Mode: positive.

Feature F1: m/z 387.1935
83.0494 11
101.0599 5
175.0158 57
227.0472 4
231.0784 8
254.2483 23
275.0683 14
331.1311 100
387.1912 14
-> Formula candidates: C19H32O6P+, score 0.40. Mass differences fit C4H8 to 331.1311. Low-mass fragments fit 83.0494 C5H7O+. Observed at 9.4 min.

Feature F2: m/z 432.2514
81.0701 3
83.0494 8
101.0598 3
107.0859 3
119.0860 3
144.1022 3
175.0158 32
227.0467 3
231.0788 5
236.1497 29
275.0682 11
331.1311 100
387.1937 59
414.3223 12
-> Formula candidates: C21H39NO6P+, score 0.36. Mass differences fit C2H7N to 387.1937. Low-mass fragments fit 83.0494 C5H7O+. Observed at 9.4 min.

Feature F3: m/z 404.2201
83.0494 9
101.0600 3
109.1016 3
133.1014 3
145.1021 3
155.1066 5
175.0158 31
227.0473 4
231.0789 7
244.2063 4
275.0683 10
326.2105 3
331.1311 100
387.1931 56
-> Likely metal adduct ion. Observed at 9.4 min.

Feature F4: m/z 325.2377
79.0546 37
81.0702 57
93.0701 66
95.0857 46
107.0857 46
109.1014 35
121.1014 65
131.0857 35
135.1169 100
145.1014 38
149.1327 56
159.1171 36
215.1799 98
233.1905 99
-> Probably MG 16:3, C19H32O4, as [M+H]+. Observed at 9.5 min.
Peak assignments: 233.1905: C16H25O+ | 215.1799: C16H23+ | 159.1171: C12H15+ | 149.1327: C11H17+ | 145.1014: C11H13+ | 135.1169: C10H15+ | 131.0857: C10H11+ | 109.1014: C8H13+ | 107.0857: C8H11+ | 95.0857: C7H11+ | 93.0701: C7H9+ | 81.0702: C6H9+ | 79.0546: C6H7+

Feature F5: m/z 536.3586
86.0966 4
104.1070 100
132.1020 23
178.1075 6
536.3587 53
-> Likely LDGCC 20:5, CCC=CCC=CCC=CCC=CCC=CCCCC(=O)OCC(O)COC(OCC[N+](C)(C)C)C(=O)[O-] or a close isomer (C30H49NO7, [M+H]+). A better scan would help confirm this. Observed at 9.5 min.
Peak assignments: 536.3587: C30H50NO7+ (precursor) | 178.1075: C7H16NO4+ | 132.1020: C6H14NO2+ | 104.1070: C5H14NO+ | 86.0966: C5H12N+
Structure candidates for C30H49NO7 [M+H]+, most likely first: LDGCC 20:5, CCC=CCC=CCC=CCC=CCC=CCCCC(=O)OCC(O)COC(OCC[N+](C)(C)C)C(=O)[O-], p=0.23 | none of these, p=0.77

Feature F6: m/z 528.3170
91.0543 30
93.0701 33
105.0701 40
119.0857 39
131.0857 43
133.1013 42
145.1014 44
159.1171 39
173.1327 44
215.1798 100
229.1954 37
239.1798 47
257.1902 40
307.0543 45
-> Tentative composition C27H46NO9+. Observed at 9.5 min.
Peak assignments: 257.1902: C18H25O+ | 239.1798: C18H23+ | 229.1954: C17H25+ | 215.1798: C16H23+ | 173.1327: C13H17+ | 159.1171: C12H15+ | 145.1014: C11H13+ | 131.0857: C10H11+ | 119.0857: C9H11+ | 105.0701: C8H9+ | 93.0701: C7H9+ | 91.0543: C7H7+

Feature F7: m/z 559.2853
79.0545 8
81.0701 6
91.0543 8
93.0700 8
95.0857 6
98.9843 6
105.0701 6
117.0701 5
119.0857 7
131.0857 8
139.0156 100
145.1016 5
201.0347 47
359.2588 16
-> Tentative composition C28H48O7PS+. Observed at 9.5 min.
Peak assignments: 359.2588: C23H35O3+ | 145.1016: C11H13+ | 139.0156: C3H8O4P+ | 131.0857: C10H11+ | 119.0857: C9H11+ | 117.0701: C9H9+ | 105.0701: C8H9+ | 98.9843: H4O4P+ | 95.0857: C7H11+ | 93.0700: C7H9+ | 91.0543: C7H7+ | 81.0701: C6H9+ | 79.0545: C6H7+

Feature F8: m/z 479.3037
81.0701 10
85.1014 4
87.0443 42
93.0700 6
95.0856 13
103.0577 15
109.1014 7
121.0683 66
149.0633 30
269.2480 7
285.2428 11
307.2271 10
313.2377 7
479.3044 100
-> Formula candidates: C24H47O7S+, score 0.77. Top candidate: [M+H]+ of C24H46O7S. Under C24H47O7S+: peaks explained: 313.2377 C18H33O4+, 285.2428 C17H33O3+, 269.2480 C17H33O2+, 149.0633 C6H13O2S+, 121.0683 C5H13OS+, 109.1014 C8H13+, 103.0577 C5H11S+, 95.0856 C7H11+, 93.0700 C7H9+, 87.0443 C4H7O2+, 85.1014 C6H13+, 81.0701 C6H9+. Observed at 9.5 min.

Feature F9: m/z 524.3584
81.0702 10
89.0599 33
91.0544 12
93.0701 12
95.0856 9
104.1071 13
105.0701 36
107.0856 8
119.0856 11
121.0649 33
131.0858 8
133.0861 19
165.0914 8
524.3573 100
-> Tentative composition C29H50NO7+. Observed at 9.5 min.
Peak assignments: 524.3573: C29H50NO7+ (precursor) | 165.0914: C10H13O2+ | 131.0858: C10H11+ | 121.0649: C8H9O+ | 119.0856: C9H11+ | 107.0856: C8H11+ | 105.0701: C8H9+ | 104.1071: C5H14NO+ | 95.0856: C7H11+ | 93.0701: C7H9+ | 91.0544: C7H7+ | 81.0702: C6H9+

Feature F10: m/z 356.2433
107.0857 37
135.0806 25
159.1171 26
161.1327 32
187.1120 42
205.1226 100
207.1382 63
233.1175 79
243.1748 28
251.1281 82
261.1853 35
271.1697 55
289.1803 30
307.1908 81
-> Reads as calcium adduct ion (CaC14H37N4O2Na+). Observed at 9.5 min.

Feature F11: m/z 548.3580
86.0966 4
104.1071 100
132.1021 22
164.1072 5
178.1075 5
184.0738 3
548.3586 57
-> Tentative composition C31H50NO7+. Another ion of the same compound would help confirm this. Observed at 9.5 min.
Peak assignments: 548.3586: C31H50NO7+ (precursor) | 178.1075: C7H16NO4+ | 164.1072: C10H14NO+ | 132.1021: C6H14NO2+ | 104.1071: C5H14NO+ | 86.0966: C5H12N+

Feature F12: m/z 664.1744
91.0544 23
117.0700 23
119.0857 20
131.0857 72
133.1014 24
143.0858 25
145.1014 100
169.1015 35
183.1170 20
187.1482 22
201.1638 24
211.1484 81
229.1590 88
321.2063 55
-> Formula candidates: C26H34NO19+, score 0.36. Low-mass fragments fit 169.1015 C13H13+, 145.1014 C11H13+, 143.0858 C11H11+, 131.0857 C10H11+, 119.0857 C9H11+, 117.0700 C9H9+, 91.0544 C7H7+. Observed at 9.6 min.

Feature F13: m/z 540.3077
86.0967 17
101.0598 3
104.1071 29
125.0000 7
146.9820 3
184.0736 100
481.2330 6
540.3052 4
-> Tentative composition C26H48NNaO7P+. Observed at 9.6 min.
Peak assignments: 540.3052: C26H48NNaO7P+ (precursor) | 481.2330: C23H39NaO7P+ | 104.1071: C5H14NO+ | 86.0967: C5H12N+

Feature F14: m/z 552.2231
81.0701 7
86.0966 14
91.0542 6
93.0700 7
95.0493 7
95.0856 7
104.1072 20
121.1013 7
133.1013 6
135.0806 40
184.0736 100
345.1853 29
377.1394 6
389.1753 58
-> Formula candidates: C30H34NO9+, score 0.84. Under C30H34NO9+: fragment formulas: 389.1753 C25H25O4+, 377.1394 C23H21O5+, 345.1853 C24H25O2+, 135.0806 C9H11O+, 104.1072 C5H14NO+, 95.0856 C7H11+, 95.0493 C6H7O+, 93.0700 C7H9+, 91.0542 C7H7+, 86.0966 C5H12N+, 81.0701 C6H9+. Observed at 9.7 min.

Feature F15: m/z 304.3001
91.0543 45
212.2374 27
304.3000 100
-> Benzododecinium, CCCCCCCCCCCC[N+](C)(C)Cc1ccccc1 or a close isomer (C21H38N, [M]+). Observed at 9.7 min.
Peak assignments: 304.3000: C21H38N+ (precursor) | 212.2374: C14H30N+ | 91.0543: C7H7+
Structure candidates for C21H38N [M]+, most likely first: Benzododecinium, CCCCCCCCCCCC[N+](C)(C)Cc1ccccc1, p=0.97 | none of these, p=0.03

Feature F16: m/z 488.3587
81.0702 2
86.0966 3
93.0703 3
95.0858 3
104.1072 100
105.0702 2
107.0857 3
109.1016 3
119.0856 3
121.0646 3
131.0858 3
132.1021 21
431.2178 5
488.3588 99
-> Likely CCCCCCC=CCCCCCCCC(=O)OCC(O)COC(OCC[N+](C)(C)C)C(=O)[O-] or a close isomer (C26H49NO7, [M+H]+). Observed at 9.7 min.
Peak assignments: 488.3588: C26H50NO7+ (precursor) | 132.1021: C6H14NO2+ | 104.1072: C5H14NO+
Structure candidates for C26H49NO7 [M+H]+, most likely first: CCCCCCC=CCCCCCCCC(=O)OCC(O)COC(OCC[N+](C)(C)C)C(=O)[O-], p=0.73 | none of these, p=0.27

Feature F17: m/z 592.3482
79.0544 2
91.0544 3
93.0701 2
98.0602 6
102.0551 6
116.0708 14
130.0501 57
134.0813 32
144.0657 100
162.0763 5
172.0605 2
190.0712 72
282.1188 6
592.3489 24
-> Tentative composition C32H50NO9+. A better scan would help confirm this. Observed at 9.7 min.
Peak assignments: 592.3489: C32H50NO9+ (precursor) | 282.1188: C10H20NO8+ | 190.0712: C7H12NO5+ | 162.0763: C6H12NO4+ | 144.0657: C6H10NO3+ | 134.0813: C5H12NO3+ | 130.0501: C5H8NO3+ | 116.0708: C5H10NO2+ | 102.0551: C4H8NO2+ | 98.0602: C5H8NO+

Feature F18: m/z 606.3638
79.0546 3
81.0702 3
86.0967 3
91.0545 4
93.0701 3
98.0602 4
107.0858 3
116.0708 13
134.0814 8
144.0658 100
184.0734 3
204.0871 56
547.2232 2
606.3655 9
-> Formula candidates: C33H52NO9+, score 0.80. Low-mass fragments fit 144.0658 C6H10NO3+, 134.0814 C5H12NO3+, 116.0708 C5H10NO2+. Observed at 9.8 min.

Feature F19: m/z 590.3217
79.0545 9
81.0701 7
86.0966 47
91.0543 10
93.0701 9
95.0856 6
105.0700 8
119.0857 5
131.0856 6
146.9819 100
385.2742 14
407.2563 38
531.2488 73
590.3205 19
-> Tentatively the lipid LPC 22:6 (C30H50NO7P, [M+Na]+). Observed at 9.8 min.
Peak assignments: 590.3205: C30H50NNaO7P+ (precursor) | 531.2488: C27H41NaO7P+ | 385.2742: C25H37O3+ | 146.9819: C2H5NaO4P+ | 131.0856: C10H11+ | 119.0857: C9H11+ | 105.0700: C8H9+ | 95.0856: C7H11+ | 93.0701: C7H9+ | 91.0543: C7H7+ | 86.0966: C5H12N+ | 81.0701: C6H9+ | 79.0545: C6H7+

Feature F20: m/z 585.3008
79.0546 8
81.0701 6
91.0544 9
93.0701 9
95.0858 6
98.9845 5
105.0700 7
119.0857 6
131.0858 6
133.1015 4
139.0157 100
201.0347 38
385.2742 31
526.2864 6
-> Low-mass fragments fit 131.0858 C10H11+, 119.0857 C9H11+, 105.0700 C8H9+, 95.0858 C7H11+, 93.0701 C7H9+, 91.0544 C7H7+, 81.0701 C6H9+, 79.0546 C6H7+. Observed at 9.8 min.

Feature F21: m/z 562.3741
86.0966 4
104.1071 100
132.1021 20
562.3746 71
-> [M+H]+ of C32H51NO7; a weak lead is LDGCC 22:6, CCC=CCC=CCC=CCC=CCC=CCC=CCCC(=O)OCC(O)COC(OCC[N+](C)(C)C)C(=O)[O-] or something close to it. Class: Glycerolipids. Observed at 9.8 min.
Peak assignments: 562.3746: C32H52NO7+ (precursor) | 132.1021: C6H14NO2+ | 104.1071: C5H14NO+
Structure candidates for C32H51NO7 [M+H]+, most likely first: LDGCC 22:6, CCC=CCC=CCC=CCC=CCC=CCC=CCCC(=O)OCC(O)COC(OCC[N+](C)(C)C)C(=O)[O-], p=0.67 | CCC=CCC=CCC=CCC=CCC=CCC=CCCC(=O)OC(CO)COC(OCC[N+](C)(C)C)C(=O)[O-] (in silico), p=0.03 | none of these, p=0.30

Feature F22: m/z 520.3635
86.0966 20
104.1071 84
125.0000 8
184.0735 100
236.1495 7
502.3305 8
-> Formula candidates: C30H50NO6+, score 0.89. Under C30H50NO6+: peaks explained: 236.1495 C10H22NO5+, 104.1071 C5H14NO+, 86.0966 C5H12N+. Observed at 9.8 min.

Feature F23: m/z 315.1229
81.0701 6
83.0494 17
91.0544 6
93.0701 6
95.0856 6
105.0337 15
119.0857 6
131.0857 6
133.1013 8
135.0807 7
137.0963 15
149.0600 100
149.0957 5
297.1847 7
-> [M+H]+ of C18H18O5, probably Diethylene glycol dibenzoate, O=C(OCCOCCOC(=O)c1ccccc1)c1ccccc1. Observed at 9.9 min.
Peak assignments: 149.0957: C10H13O+ | 149.0600: C9H9O2+ (piece *CCOC(=O)c1ccccc1) | 137.0963: C9H13O+ | 135.0807: C9H11O+ | 131.0857: C10H11+ | 119.0857: C9H11+ | 105.0337: C7H5O+ benzoyl | 95.0856: C7H11+ | 93.0701: C7H9+ | 91.0544: C7H7+ | 83.0494: C5H7O+ | 81.0701: C6H9+
Structure candidates for C18H18O5 [M+H]+, most likely first: Diethylene glycol dibenzoate, O=C(OCCOCCOC(=O)c1ccccc1)c1ccccc1, p=0.75 | none of these, p=0.25

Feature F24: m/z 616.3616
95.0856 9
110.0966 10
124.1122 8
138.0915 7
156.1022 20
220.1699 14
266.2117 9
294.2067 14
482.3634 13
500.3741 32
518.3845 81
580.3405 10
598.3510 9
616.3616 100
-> Formula candidates: C33H55KNO7+, score 0.22. Mass differences fit H2O to 598.3510, 2 H2O to 580.3405, H3PO4 to 518.3845. Low-mass fragments fit 156.1022 C8H14NO2+, 138.0915 C8H12NO+, 124.1122 C8H14N+, 110.0966 C7H12N+, 95.0856 C7H11+. Observed at 9.9 min.

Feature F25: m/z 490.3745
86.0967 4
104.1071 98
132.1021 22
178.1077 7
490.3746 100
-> Likely LDGCC 16:0, CCCCCCCCCCCCCCCC(=O)OCC(O)COC(OCC[N+](C)(C)C)C(=O)[O-] or a close isomer (C26H51NO7, [M+H]+). Observed at 9.9 min.
Peak assignments: 490.3746: C26H52NO7+ (precursor) | 178.1077: C7H16NO4+ | 132.1021: C6H14NO2+ | 104.1071: C5H14NO+
Structure candidates for C26H51NO7 [M+H]+, most likely first: LDGCC 16:0, CCCCCCCCCCCCCCCC(=O)OCC(O)COC(OCC[N+](C)(C)C)C(=O)[O-], p=0.84 | none of these, p=0.16

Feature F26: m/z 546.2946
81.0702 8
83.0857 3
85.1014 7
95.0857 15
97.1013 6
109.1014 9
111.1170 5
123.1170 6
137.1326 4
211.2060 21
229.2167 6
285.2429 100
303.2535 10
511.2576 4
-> Tentatively the lipid SQMG 14:0 (C23H44O11S, [M+NH4]+). Observed at 9.9 min.
Peak assignments: 303.2535: C17H35O4+ | 285.2429: C17H33O3+ | 229.2167: C14H29O2+ | 211.2060: C14H27O+ | 123.1170: C9H15+ | 111.1170: C8H15+ | 109.1014: C8H13+ | 97.1013: C7H13+ | 95.0857: C7H11+ | 85.1014: C6H13+ | 81.0702: C6H9+

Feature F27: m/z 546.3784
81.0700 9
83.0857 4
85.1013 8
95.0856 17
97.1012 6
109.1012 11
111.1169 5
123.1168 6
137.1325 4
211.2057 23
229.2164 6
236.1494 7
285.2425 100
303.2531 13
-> Tentative composition C32H52NO6+. A better scan would help confirm this. Observed at 10.0 min.
Peak assignments: 303.2531: C17H35O4+ | 285.2425: C17H33O3+ | 236.1494: C10H22NO5+ | 229.2164: C14H29O2+ | 211.2057: C14H27O+ | 137.1325: C10H17+ | 123.1168: C9H15+ | 111.1169: C8H15+ | 109.1012: C8H13+ | 97.1012: C7H13+ | 95.0856: C7H11+ | 85.1013: C6H13+ | 81.0700: C6H9+

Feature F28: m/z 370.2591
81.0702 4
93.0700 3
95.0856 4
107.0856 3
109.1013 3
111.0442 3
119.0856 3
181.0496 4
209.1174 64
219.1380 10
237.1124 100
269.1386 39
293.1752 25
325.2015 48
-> Tentative composition C20H36NO5+. Observed at 10.0 min.
Peak assignments: 325.2015: C18H29O5+ | 293.1752: C17H25O4+ | 269.1386: C14H21O5+ | 209.1174: C12H17O3+ | 95.0856: C7H11+

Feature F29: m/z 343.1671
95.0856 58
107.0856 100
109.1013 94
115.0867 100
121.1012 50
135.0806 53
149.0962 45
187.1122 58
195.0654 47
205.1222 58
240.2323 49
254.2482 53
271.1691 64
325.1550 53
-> Tentative composition C18H28ClO4+. Another ion of the same compound would help confirm this. Observed at 10.1 min.
Peak assignments: 271.1691: C18H23O2+ | 205.1222: C13H17O2+ | 195.0654: C10H11O4+ | 187.1122: C13H15O+ | 149.0962: C10H13O+ | 135.0806: C9H11O+ | 109.1013: C8H13+ | 107.0856: C8H11+ | 95.0856: C7H11+

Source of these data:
Source given for the study: Ocean Environmental Samples
Mass spectrometer: Q Exactive
Sample metadata: method: Q Exactive
Data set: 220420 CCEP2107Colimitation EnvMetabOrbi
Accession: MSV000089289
